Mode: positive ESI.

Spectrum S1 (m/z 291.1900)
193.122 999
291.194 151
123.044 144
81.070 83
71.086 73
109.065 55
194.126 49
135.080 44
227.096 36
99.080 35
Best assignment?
By mass alone: 81.070 C6H9+, 71.086 C5H11+. Tentative formulas, best first: C13H27N2O5+ 0.10. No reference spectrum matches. tR 425 s.

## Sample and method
Organism or sample type: Escherichia coli
Acquired on: Q Exactive
Preparation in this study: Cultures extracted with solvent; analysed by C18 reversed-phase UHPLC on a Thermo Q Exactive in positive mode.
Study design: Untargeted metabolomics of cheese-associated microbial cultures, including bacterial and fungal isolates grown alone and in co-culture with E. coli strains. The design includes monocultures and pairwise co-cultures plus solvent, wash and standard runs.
Method: C18 RP-UHPLC positive, Q Exactive
Project: cheese cultures - Jan 2018
Tags: cheese, bacteria, fungi, untargeted
